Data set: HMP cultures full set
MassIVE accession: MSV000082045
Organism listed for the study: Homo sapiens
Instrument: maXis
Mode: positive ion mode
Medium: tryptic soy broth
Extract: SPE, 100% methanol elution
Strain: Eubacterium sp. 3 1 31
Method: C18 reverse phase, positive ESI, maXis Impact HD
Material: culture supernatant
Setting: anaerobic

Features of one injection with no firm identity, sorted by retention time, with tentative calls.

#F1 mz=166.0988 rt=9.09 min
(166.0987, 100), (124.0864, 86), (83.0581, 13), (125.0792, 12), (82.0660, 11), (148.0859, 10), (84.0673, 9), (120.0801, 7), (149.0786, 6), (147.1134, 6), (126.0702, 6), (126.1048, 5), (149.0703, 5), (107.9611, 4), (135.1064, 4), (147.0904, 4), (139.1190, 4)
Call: Fragments with one fitting formula: 120.0801 C8H10N+, 82.0660 C5H8N+. No confident formula. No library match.

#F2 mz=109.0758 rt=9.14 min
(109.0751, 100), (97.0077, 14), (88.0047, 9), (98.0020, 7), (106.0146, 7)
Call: Best ion formula, uncertain: C6H9N2+. A better scan would help confirm this.

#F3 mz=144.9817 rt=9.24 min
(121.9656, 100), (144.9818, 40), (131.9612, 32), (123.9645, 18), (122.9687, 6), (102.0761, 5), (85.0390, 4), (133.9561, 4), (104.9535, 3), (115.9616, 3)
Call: Reads as inorganic or metal-containing ion.

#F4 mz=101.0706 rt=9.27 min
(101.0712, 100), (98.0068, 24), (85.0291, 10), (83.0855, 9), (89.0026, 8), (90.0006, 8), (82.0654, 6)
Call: Best ion formula, uncertain: C4H9N2O+. A better scan would help confirm this.

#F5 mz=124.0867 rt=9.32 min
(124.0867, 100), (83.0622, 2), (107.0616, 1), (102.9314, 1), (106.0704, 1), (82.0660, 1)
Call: Composition C6H10N3+; not identified further.

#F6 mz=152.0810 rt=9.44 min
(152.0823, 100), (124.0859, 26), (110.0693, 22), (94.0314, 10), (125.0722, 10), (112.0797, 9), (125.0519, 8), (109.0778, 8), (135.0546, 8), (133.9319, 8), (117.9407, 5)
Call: Best ion formula, uncertain: C7H10N3O+. A better scan would help confirm this.

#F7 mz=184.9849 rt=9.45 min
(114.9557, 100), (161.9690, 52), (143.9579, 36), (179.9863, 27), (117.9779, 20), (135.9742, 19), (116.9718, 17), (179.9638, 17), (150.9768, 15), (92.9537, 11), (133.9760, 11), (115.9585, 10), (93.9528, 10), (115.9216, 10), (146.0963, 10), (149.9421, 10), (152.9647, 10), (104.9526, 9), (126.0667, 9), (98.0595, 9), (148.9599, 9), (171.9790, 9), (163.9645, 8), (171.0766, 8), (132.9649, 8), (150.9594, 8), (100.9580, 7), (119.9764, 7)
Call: Reads as inorganic or metal-containing ion. A better scan would help confirm this.

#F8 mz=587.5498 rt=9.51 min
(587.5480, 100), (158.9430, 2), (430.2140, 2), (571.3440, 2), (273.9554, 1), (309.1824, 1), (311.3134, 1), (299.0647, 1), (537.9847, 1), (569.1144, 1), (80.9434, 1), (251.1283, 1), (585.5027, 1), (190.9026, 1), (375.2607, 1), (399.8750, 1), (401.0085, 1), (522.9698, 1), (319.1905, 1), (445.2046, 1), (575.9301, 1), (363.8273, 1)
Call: Composition C36H72N2NaO2+; not identified further. This ion alone may not settle the call.

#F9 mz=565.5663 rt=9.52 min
(282.2794, 100) C18H36NO+, (310.3103, 98) C20H40NO+, (565.5665, 59) C36H73N2O2+ (precursor), (299.3062, 28) C18H39N2O+, (281.2928, 26) C18H37N2+, (327.3399, 25), (311.3108, 19), (309.3289, 17), (283.2792, 13), (328.3352, 11), (312.3196, 4), (300.3004, 3)
Call: [M+H]+ of C36H72N2O2; probably N-[2-(hexadecanoylamino)ethyl]octadecanamide, CCCCCCCCCCCCCCCCCC(=O)NCCNC(=O)CCCCCCCCCCCCCCC or a near isomer. Likely class: Fatty Acyls. A better scan would help confirm this.
Chance of each structure for C36H72N2O2 [M+H]+: N-[2-(hexadecanoylamino)ethyl]octadecanamide, CCCCCCCCCCCCCCCCCC(=O)NCCNC(=O)CCCCCCCCCCCCCCC, p=0.74 | none of these, p=0.26

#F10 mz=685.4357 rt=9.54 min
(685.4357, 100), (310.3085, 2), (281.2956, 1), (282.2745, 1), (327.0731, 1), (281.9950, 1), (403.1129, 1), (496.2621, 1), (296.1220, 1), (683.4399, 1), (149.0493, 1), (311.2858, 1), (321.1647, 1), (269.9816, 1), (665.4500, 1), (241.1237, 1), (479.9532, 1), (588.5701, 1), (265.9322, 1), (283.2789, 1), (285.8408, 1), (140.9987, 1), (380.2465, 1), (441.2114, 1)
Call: Best ion formula, uncertain: C42H63NaO4P+. A better scan would help confirm this.

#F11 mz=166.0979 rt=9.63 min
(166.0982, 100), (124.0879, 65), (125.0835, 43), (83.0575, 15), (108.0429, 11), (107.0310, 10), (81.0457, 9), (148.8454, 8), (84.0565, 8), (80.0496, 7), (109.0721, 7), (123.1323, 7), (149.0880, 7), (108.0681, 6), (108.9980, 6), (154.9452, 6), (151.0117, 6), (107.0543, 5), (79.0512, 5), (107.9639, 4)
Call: Composition C8H12N3O+; not identified further. A better scan would help confirm this.

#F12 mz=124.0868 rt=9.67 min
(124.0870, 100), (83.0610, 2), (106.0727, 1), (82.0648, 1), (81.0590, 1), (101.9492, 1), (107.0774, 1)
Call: Composition C6H10N3+; not identified further.

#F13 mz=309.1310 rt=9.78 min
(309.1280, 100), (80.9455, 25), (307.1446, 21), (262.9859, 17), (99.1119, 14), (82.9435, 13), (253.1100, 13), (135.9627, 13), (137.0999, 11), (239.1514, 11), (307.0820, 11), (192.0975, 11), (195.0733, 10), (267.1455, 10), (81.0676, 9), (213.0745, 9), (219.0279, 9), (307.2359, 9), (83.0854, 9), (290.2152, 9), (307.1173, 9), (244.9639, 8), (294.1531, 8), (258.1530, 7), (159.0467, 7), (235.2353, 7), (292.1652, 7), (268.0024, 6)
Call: Best ion formula, uncertain: C11H21N2O8+. This spectrum alone may not be enough to confirm it.

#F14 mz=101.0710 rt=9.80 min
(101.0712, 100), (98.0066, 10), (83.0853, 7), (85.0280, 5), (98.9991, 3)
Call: Ion C4H9N2O+, likely [M+H]+ of C4H8N2O; structure open.

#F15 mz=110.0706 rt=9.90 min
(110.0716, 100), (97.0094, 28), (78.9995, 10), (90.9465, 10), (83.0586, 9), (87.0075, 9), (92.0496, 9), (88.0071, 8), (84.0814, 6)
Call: Composition C5H8N3+; not identified further. A better scan would help confirm this.
